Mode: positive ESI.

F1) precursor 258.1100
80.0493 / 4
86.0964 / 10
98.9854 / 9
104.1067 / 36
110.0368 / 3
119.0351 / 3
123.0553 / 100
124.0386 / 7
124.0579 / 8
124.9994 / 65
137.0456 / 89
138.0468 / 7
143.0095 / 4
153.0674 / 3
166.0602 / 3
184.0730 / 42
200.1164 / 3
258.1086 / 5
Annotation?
Composition C8H21NO6P+; not identified further. Eluted at 19 s.

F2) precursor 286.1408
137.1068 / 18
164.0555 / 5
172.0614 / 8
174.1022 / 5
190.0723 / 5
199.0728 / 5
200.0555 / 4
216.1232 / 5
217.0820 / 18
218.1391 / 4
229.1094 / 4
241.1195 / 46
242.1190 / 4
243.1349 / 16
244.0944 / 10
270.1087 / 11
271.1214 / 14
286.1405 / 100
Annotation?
Precursor loses C3H6 to 244.0944, HNCO to 243.1349, CH3NO to 241.1195. Formula candidates: C12H20N3O5+ (score 0.54, explains 66%). If right, neutral C12H19N3O5, [M+H]+. Under C12H20N3O5+: fragments: 270.1087 C11H16N3O5+, 243.1349 C11H19N2O4+, 241.1195 C11H17N2O4+, 218.1391 C10H20NO4+, 217.0820 C8H13N2O5+, 216.1232 C10H18NO4+, 200.0555 C8H10NO5+, 174.1022 C10H12N3+, 172.0614 C7H10NO4+, 164.0555 C5H10NO5+, 137.1068 C8H13N2+. Eluted at 150 s.

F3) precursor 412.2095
60.0835 / 1
86.0979 / 5
104.1071 / 22 (C5H14NO+)
105.1079 / 2
109.1020 / 5 (C8H13+)
111.0796 / 1
124.9995 / 11 (C2H6O4P+)
155.1082 / 2
166.0651 / 2
173.1169 / 2
184.0731 / 100 (C5H15NO4P+)
185.0759 / 4
229.1444 / 7 (C12H21O4+ (loss of C5H14NO4P))
230.1438 / 1
258.1020 / 1
335.1254 / 2
394.1997 / 3
412.2088 / 13 (C17H35NO8P+ precursor)
Which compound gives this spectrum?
A weak lead: LPC 9:1;O, C17H34NO8P, [M+H]+. Eluted at 212 s.

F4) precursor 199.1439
95.0579 / 3
109.0756 / 67 (C6H9N2+ (loss of C4H10O2))
110.0798 / 6
136.0744 / 3
137.1073 / 3
138.0786 / 17 (C7H10N2O+•)
138.1117 / 9
139.0887 / 3
140.0677 / 2
152.0966 / 4
152.1306 / 100
153.1373 / 34
154.1415 / 4
158.9708 / 4
176.9781 / 5
181.1338 / 48 (C10H17N2O+ (loss of H2O))
182.1363 / 9
199.1435 / 3 (C10H19N2O2+ precursor)
What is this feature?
Likely formula C10H18N2O2 ([M+H]+, ion C10H19N2O2+). Eluted at 31 s.

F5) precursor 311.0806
92.0497 / 18 (C6H6N+ from *c1ccc(N)cc1)
108.0442 / 36 (C6H6NO+)
109.0472 / 2
110.0599 / 3
125.0579 / 3
127.0502 / 4
141.0529 / 4
154.0607 / 12 (C6H8N3O2+ from *Nc1cc(OC)nc(OC)n1)
155.0685 / 8
156.0111 / 36 (C6H6NO2S+ from *S(=O)(=O)c1ccc(N)cc1)
156.0764 / 100 (C6H10N3O2+ from *Nc1cc(OC)nc(OC)n1)
157.0135 / 3
157.0794 / 6
173.0579 / 8
218.0223 / 8 (C6H8N3O4S+ from *S(=O)(=O)Nc1cc(OC)nc(OC)n1)
230.0795 / 4
245.1030 / 11 (C12H13N4O2+ (loss of H2O2S))
311.0807 / 18 (C12H15N4O4S+ precursor)
Which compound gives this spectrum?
Likely Sulfadimethoxine, COc1cc(NS(=O)(=O)c2ccc(N)cc2)nc(OC)n1 (C12H14N4O4S, [M+H]+). Likely class: Benzene and substituted derivatives. Eluted at 262 s.
Chance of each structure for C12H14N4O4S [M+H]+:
- Sulfadimethoxine, COc1cc(NS(=O)(=O)c2ccc(N)cc2)nc(OC)n1, p=0.79
- sulphamoprine, COc1cc(OC)nc(NS(=O)(=O)c2ccc(N)cc2)n1, p=0.09
- Sulfadoxine, COc1ncnc(NS(=O)(=O)c2ccc(N)cc2)c1OC, p=0.05
- something else, p=0.07

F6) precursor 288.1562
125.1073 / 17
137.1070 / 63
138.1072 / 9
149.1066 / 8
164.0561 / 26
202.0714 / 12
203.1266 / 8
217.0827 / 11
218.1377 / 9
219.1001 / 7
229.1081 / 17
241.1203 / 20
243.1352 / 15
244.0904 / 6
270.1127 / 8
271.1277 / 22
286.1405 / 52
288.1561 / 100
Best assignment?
Precursor loses CH3NO to 243.1352. Fragments with one fitting formula: 149.1066 C9H13N2+, 137.1070 C8H13N2+, 125.1073 C7H13N2+. Formula candidates: C13H26N3S2+ (score 0.14, explains 57%). Eluted at 148 s.

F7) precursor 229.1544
70.0661 / 15 (C4H8N+ (loss of C7H13NO3))
96.0809 / 8 (C6H10N+ (loss of C5H11NO3))
98.0588 / 1
109.0769 / 2
113.0324 / 2
114.0546 / 10 (C5H8NO2+ (loss of C6H13NO))
114.0920 / 4 (C6H12NO+ (loss of C5H9NO2))
115.0572 / 1
116.0704 / 3
124.0756 / 7 (C7H10NO+ (loss of C4H11NO2))
126.0912 / 3
142.0860 / 100 (C7H12NO2+ (loss of C4H9NO))
143.0898 / 8
144.0918 / 1
170.0804 / 4
207.0352 / 1
229.1537 / 77 (C11H21N2O3+ precursor)
Identity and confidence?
Tentatively Tmap, CC(C(=O)N1CCCC1C(=O)[O-])[N+](C)(C)C (C11H21N2O3, [M]+). Eluted at 25 s.
Chance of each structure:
- Tmap, CC(C(=O)N1CCCC1C(=O)[O-])[N+](C)(C)C as [M]+, p=0.69
- C[N+](C)(C)CCC(=O)N1CCCC1C(=O)O as [M]+ (in silico), p=0.03
- something else, p=0.28

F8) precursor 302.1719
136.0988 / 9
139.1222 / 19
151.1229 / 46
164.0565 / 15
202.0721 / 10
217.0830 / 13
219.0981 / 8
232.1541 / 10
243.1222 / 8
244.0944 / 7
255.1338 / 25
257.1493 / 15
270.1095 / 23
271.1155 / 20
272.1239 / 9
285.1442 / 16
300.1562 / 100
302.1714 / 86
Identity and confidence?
Precursor loses NH3 to 285.1442, CH3NO to 257.1493. Formula candidates: C13H24N3O5+ (score 0.69, explains 83%); C14H28N3S2+ (score 0.31, explains 63%). If right, neutral C13H23N3O5, [M+H]+. Under C13H24N3O5+: main product ions: 285.1442 C13H21N2O5+, 272.1239 C11H18N3O5+, 257.1493 C12H21N2O4+, 255.1338 C12H19N2O4+, 243.1222 C12H19O5+, 232.1541 C11H22NO4+, 219.0981 C8H15N2O5+, 217.0830 C8H13N2O5+, 202.0721 C8H12NO5+, 151.1229 C9H15N2+, 139.1222 C8H15N2+. Eluted at 184 s.

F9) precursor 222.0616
107.0351 / 15 (C4H3N4+ (loss of C4H5NO3))
108.0191 / 8 (C4H2N3O+ (loss of C4H6N2O2))
120.0210 / 4
120.0802 / 5
134.0466 / 20 (C5H4N5+ (loss of C3H4O3))
135.0305 / 24 (C5H3N4O+ (loss of C3H5NO2))
153.0414 / 11 (C5H5N4O2+ (loss of C3H3NO))
162.0409 / 29 (C6H4N5O+ (loss of C2H4O2))
163.0255 / 6
180.0513 / 100 (C6H6N5O2+ (loss of C2H2O))
181.0559 / 5
190.0344 / 4
208.0463 / 32 (C7H6N5O3+ (loss of CH2))
222.0625 / 6 (C8H8N5O3+ precursor)
What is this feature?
Tentatively COC(=O)c1cnc2nc(N)[nH]c(=O)c2n1 or a related isomer (C8H7N5O3, [M+H]+). Likely class: Pteridines and derivatives. Eluted at 56 s.
Chance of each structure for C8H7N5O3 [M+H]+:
- COC(=O)c1cnc2nc(N)[nH]c(=O)c2n1, p=0.33
- something else, p=0.67

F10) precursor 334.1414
91.0544 / 4 (C7H7+)
147.0661 / 2
172.0617 / 2
173.1062 / 2
185.1073 / 5
190.0727 / 4
200.0565 / 3
211.0730 / 5 (C12H12NaO2+ (loss of C7H9NO))
217.0827 / 8 (C11H14NaO3+ (loss of C8H7N))
222.1033 / 3 (C16H14O+•)
256.0945 / 6 (C13H15NNaO3+ (loss of C6H6))
264.1252 / 5
266.1396 / 2
289.1200 / 28 (C18H18NaO2+ (loss of CH3NO))
290.1227 / 5
291.1344 / 6 (C18H20NaO2+ (loss of HNCO))
317.1168 / 3
334.1409 / 100 (C19H21NNaO3+ precursor)
Annotation?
Tentative composition C19H21NNaO3+. Another ion of the same compound would help confirm this. Eluted at 207 s.

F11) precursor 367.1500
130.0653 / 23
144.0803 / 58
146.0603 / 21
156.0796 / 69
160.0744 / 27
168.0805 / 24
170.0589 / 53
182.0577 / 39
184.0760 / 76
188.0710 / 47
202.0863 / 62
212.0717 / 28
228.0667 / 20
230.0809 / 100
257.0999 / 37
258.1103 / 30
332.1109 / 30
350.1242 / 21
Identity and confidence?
The ion at 184.0760 would be the monomer if this is a proton-bound dimer. Precursor loses NH3 to 350.1242. Fragments with one fitting formula: 144.0803 C10H10N+, 130.0653 C9H8N+. Eluted at 31 s.

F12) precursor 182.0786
91.0547 / 100 (C7H7+ (loss of H6NNaO3))
92.0577 / 6
95.0493 / 45 (C6H7O+ (loss of CH6NNaO2))
103.0548 / 4
105.0446 / 11
107.0488 / 22 (C7H7O+ (loss of H6NNaO2))
109.0641 / 5 (C7H9O+ (loss of H4NNaO2))
118.0649 / 9
119.0489 / 77
120.0523 / 7
123.0437 / 65 (C7H7O2+ (loss of H6NNaO))
124.0473 / 4
126.0773 / 6
136.0752 / 94
137.0472 / 4
137.0786 / 8
147.0445 / 11
154.0724 / 22
Annotation?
Tentative composition C7H13NNaO3+. Another ion of the same compound would help confirm this. Eluted at 20 s.

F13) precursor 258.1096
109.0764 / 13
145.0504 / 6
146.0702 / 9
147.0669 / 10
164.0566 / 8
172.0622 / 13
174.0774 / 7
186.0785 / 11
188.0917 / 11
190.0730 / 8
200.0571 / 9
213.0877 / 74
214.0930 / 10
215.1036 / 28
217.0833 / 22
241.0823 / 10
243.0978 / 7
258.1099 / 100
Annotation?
Precursor loses NH3 to 241.0823, HNCO to 215.1036, CH3NO to 213.0877. Fragments with one fitting formula: 109.0764 C6H9N2+. Formula candidates: C10H16N3O5+ (score 0.40, explains 54%). Eluted at 44 s.

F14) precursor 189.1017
147.0536 / 12
148.0632 / 9 (C8H8N2O+•)
161.0703 / 44 (C9H9N2O+ (loss of C2H4))
162.0731 / 3
172.0756 / 7 (C11H10NO+ (loss of NH3))
184.0654 / 3
187.0914 / 4
189.1017 / 100 (C11H13N2O+ precursor)
What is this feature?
Tentative composition C11H13N2O+. Eluted at 207 s.

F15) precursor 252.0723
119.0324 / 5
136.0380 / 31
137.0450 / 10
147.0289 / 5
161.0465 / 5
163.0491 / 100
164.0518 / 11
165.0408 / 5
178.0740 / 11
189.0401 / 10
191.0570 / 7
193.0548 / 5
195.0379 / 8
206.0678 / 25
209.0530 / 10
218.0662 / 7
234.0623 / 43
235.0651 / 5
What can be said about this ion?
Precursor loses H2O to 234.0623. Eluted at 30 s.

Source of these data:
Source given for the study: food metagenome
MS platform: maXis
Study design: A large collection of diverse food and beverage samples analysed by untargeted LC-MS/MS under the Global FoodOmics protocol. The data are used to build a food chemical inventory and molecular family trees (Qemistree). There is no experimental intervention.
Run details: method: dilution 5x; material: xs trout 15
Dataset: GFOP - subsets - Qemistree
